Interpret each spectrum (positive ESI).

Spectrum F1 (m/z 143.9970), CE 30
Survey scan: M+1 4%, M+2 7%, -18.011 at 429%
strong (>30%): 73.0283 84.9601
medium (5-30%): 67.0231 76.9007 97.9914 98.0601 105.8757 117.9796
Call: Formula: undetermined. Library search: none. RT = 16.8 min

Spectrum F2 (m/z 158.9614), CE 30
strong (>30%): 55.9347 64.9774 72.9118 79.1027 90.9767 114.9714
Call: Likely inorganic or metal-containing ion. (p = 0.65). RT = 24.7 min

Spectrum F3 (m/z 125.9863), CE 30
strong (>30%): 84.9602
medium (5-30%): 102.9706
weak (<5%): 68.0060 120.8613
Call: Likely inorganic or metal-containing ion. (p = 0.65). RT = 25.1 min

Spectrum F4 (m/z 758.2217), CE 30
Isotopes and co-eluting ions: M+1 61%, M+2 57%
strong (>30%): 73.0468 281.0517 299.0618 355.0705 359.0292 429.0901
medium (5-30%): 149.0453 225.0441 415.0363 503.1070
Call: Formula: undetermined. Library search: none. RT = 27.3 min

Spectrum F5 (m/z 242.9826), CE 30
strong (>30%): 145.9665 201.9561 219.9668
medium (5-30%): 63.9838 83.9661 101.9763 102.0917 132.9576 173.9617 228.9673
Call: Likely inorganic or metal-containing ion. (p = 0.80). RT = 12.7 min

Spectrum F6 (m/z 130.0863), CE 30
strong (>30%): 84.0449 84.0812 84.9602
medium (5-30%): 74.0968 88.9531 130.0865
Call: Ion C6H12NO2+, likely [M+H]+ of C6H11NO2; structure open. (p = 0.74) The spectrum may be mixed. RT = 13.0 min.
Peak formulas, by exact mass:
- 74.0968 = C4H12N+ (loss of C2O2)
- 84.0449 = C4H6NO+ (loss of C2H6O)
- 84.0812 = C5H10N+ (loss of CH2O2)
- 130.0865 = precursor
Possible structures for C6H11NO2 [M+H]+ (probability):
- cycloleucine, NC1(C(=O)O)CCCC1, p=0.34
- none of these, p=0.66

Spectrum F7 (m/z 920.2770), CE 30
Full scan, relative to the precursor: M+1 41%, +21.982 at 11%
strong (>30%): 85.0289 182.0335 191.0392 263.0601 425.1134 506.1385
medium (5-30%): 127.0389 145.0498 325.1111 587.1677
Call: By mass alone: 145.0498 C6H9O4+, 127.0389 C6H7O3+, 85.0289 C4H5O2+. Formula: undetermined. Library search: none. RT = 12.5 min

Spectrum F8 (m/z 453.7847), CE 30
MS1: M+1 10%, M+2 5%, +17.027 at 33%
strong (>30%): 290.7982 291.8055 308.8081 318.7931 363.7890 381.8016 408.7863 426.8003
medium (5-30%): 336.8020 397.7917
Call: Likely inorganic or metal-containing ion. (p = 0.80). RT = 25.2 min

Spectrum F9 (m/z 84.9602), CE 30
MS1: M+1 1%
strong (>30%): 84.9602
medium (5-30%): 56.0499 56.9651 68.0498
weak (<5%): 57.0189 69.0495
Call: Precursor loses CO to 56.9651. Formula: undetermined. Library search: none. RT = 15.2 min

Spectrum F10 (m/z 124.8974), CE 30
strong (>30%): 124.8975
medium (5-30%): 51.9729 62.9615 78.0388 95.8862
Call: Likely inorganic or metal-containing ion. (p = 0.65). RT = 28.1 min

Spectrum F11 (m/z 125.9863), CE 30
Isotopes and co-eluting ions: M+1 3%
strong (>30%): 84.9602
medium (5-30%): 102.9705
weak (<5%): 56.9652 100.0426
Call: Reads as calcium adduct ion (CaC3H4NO2+). (p = 0.65). RT = 22.8 min

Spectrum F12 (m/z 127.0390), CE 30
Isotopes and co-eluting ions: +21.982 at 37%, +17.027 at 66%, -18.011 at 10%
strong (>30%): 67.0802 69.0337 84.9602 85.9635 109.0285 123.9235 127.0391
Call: Ion formula probably C6H7O3+. Possibly formed in the source. Some main peaks are unassigned, so the spectrum may be mixed. RT = 13.0 min

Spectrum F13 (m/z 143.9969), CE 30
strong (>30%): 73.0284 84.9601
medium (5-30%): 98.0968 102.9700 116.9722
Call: Formula: undetermined. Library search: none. The spectrum may be mixed. RT = 18.1 min

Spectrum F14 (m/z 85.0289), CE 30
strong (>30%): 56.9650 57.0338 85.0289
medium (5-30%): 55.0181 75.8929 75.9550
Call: Precursor loses CO to 57.0338. By mass alone: 57.0338 C3H5O+, 55.0181 C3H3O+. Formula: undetermined. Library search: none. The spectrum may be mixed. RT = 13.1 min

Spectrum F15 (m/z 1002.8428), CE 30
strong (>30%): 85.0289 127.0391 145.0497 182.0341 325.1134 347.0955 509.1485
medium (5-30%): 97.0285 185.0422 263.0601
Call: By mass alone: 145.0497 C6H9O4+, 127.0391 C6H7O3+, 97.0285 C5H5O2+, 85.0289 C4H5O2+. Formula: undetermined. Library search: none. The spectrum may be mixed. RT = 12.6 min

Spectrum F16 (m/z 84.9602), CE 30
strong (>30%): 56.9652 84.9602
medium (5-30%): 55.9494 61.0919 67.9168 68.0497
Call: Precursor loses CO to 56.9652. Formula: undetermined. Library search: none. RT = 18.2 min

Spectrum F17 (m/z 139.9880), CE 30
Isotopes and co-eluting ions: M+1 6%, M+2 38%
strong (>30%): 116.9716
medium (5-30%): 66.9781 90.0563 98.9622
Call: Likely inorganic or metal-containing ion. (p = 0.65). RT = 25.7 min

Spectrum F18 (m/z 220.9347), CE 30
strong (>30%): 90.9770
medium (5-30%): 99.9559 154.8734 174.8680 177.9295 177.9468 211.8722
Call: Likely inorganic or metal-containing ion. (p = 0.65). RT = 20.1 min

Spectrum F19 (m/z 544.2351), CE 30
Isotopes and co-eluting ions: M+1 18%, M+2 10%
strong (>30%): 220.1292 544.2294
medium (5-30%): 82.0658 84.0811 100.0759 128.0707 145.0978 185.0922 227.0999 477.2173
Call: Precursor loses C12H20O10 to 220.1292. Tentative formulas, best first: C20H38N3O14+ (score 0.70, explains 80%). Assuming C20H38N3O14+: main product ions: 477.2173 C18H37O14+, 220.1292 C8H18N3O4+, 185.0922 C8H13N2O3+, 145.0978 C6H13N2O2+, 128.0707 C6H10NO2+, 100.0759 C5H10NO+, 84.0811 C5H10N+, 82.0658 C5H8N+. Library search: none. RT = 11.7 min

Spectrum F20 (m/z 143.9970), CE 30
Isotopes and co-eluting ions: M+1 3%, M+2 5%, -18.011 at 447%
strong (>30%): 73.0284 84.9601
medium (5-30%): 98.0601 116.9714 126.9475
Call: Formula: undetermined. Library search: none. RT = 16.0 min

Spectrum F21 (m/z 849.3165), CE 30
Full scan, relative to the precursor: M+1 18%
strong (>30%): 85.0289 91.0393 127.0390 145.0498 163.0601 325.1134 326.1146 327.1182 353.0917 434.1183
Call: By mass alone: 163.0601 C6H11O5+, 145.0498 C6H9O4+, 127.0390 C6H7O3+, 91.0393 C3H7O3+, 85.0289 C4H5O2+. Often a marker: 163.0601 (hexose oxonium); isomers are possible. Formula: undetermined. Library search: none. RT = 11.7 min

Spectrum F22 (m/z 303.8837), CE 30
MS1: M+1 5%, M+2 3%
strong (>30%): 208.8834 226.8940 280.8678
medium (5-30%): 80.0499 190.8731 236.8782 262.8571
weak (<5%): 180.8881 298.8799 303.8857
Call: Likely inorganic or metal-containing ion. (p = 0.80). RT = 25.2 min

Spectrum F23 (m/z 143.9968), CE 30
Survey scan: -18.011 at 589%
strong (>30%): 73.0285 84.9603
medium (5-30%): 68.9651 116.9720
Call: Likely inorganic or metal-containing ion. (p = 0.65). RT = 14.1 min

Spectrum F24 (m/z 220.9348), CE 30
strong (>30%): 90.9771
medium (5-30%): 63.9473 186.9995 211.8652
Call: Likely inorganic or metal-containing ion. (p = 0.65). RT = 20.9 min

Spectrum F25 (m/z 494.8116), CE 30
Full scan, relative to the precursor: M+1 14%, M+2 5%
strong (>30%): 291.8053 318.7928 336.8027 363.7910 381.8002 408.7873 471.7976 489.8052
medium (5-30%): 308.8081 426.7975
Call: Likely inorganic or metal-containing ion. (p = 0.80). RT = 25.2 min

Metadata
MS platform: Thermo Q Exactive HF hybrid Orbitrap
Study design: Mice of the genetically resistant CBA/J strain were switched for two days to a free L-amino acid diet, a casein diet or vivarium chow, without infection. Small intestinal content metabolomics asks how dietary amino acids change the gut metabolome that supports Salmonella Typhimurium colonization.
Sample: run type: pooled QC; material: Feces; chromatography: HILIC; XBridge BEH Amide (100 x 2.1mm,2.5um)
Data set: Short-term alterations in dietary amino acids override host genetic susceptibility and reveal mechanisms of Salmonella Typhimurium small intestine colonization
